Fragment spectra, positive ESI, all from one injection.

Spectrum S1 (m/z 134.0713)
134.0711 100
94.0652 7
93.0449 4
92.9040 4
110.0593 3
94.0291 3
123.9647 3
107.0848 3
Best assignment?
The ion is C7H8N3+. RT = 8.3 min

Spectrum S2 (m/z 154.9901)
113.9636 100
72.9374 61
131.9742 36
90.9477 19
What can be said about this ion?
Likely inorganic or metal-containing ion. RT = 8.1 min

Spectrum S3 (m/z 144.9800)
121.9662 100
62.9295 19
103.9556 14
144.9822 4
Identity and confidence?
Likely inorganic or metal-containing ion. This scan alone may not settle the call. RT = 7.9 min

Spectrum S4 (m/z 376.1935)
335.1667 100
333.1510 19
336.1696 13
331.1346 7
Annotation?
Candidate ion formulas, none certain: C21H30NO3S+ (46% of fragment height). RT = 7.9 min

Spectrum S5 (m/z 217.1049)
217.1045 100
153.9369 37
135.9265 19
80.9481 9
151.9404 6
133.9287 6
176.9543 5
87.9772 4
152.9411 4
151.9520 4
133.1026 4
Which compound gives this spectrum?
Likely inorganic or metal-containing ion. RT = 8.1 min

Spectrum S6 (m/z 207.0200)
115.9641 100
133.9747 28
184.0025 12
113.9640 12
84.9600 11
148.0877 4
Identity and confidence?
Likely inorganic or metal-containing ion. This scan alone may not settle the call. RT = 8.2 min

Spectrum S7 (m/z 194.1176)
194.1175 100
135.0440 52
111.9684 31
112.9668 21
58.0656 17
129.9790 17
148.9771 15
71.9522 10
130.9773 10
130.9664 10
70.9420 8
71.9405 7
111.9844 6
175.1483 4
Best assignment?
Likely formula C11H16NO2 ([M]+, ion C11H16NO2+). RT = 7.9 min

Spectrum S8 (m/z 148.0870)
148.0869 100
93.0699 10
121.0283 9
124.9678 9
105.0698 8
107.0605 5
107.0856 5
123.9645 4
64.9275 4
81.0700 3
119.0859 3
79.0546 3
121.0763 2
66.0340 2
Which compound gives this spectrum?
The ion is C8H10N3+. This scan alone may not settle the call. RT = 7.9 min

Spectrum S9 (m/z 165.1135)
142.9668 100
165.1136 95 C8H13N4+ (precursor)
124.0870 62 C6H10N3+ (loss of C2H3N)
148.0870 56 C8H10N3+ (loss of NH3)
83.0606 53 C4H7N2+ (loss of C4H6N2)
115.9640 24
125.0821 16 C5H9N4+ (loss of C3H4)
113.9636 11
107.0605 10 C6H7N2+ (loss of C2H6N2)
116.9718 10
125.0708 6
149.0716 6
123.0918 6 C7H11N2+ (loss of CH2N2)
83.9298 6
Annotation?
Best ion formula, uncertain: C8H13N4+. RT = 8.1 min

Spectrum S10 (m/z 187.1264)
88.0216 100 C3H6NS+ (loss of C6H13N)
122.9648 43
187.1259 39 C9H19N2S+ (precursor)
83.0857 10 C6H11+
116.1075 8
100.0430 7
154.9554 7
87.0196 6
56.9212 5
77.9879 5
Which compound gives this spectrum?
Best ion formula, uncertain: C9H19N2S+. This spectrum alone may not be enough to confirm it. RT = 8.3 min.
Candidates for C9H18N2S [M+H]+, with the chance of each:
3-cyclohexyl-1,1-dimethylthiourea, CN(C)C(=S)NC1CCCCC1, p=38%
other, p=62%

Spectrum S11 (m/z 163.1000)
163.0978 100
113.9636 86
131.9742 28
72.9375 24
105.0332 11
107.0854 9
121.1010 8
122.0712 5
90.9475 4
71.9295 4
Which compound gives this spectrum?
By mass alone: 121.1010 C9H13+, 107.0854 C8H11+. RT = 7.9 min

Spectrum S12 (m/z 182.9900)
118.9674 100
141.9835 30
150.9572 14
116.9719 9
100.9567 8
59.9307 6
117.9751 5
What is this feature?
Likely inorganic or metal-containing ion. RT = 8.2 min

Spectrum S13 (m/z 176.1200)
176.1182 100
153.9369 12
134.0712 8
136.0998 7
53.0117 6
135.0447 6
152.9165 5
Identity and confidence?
Best ion formula, uncertain: C10H14N3+. RT = 8.3 min

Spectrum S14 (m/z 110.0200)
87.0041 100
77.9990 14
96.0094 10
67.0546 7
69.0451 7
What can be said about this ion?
No confident match or formula. RT = 7.9 min

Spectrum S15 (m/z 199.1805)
74.0967 100 C4H12N+
117.9595 70
100.0757 28 C5H10NO+ (loss of C6H13N)
135.9702 23
199.1801 19 C11H23N2O+ (precursor)
115.9640 8
90.9769 7
158.1544 6 C9H20NO+ (loss of C2H3N)
116.9615 6
76.9331 6
134.9727 6
156.9221 5
Annotation?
Likely formula C11H22N2O ([M+H]+, ion C11H23N2O+). Likely class: Organic carbonic acids and derivatives. RT = 8.2 min.
Candidates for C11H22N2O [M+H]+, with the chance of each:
3-cyclohexyl-1,1-diethylurea, CCN(CC)C(=O)NC1CCCCC1, p=49%
other, p=51%

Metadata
Organism: Rattus norvegicus
MS platform: Q Exactive
Preparation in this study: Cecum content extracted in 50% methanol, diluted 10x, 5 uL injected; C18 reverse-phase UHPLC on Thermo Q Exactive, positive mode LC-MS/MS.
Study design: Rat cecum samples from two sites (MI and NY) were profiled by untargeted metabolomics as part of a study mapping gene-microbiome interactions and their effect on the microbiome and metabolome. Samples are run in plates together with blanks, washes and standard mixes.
This injection: setting: site MI; material: cecum; extract: 50% MeOH; method: C18 reverse phase, positive mode, Q Exactive
Dataset: CMI - SEED - Cecum Metabolomics
Keywords: rat, cecum, SEED, CMI
Repository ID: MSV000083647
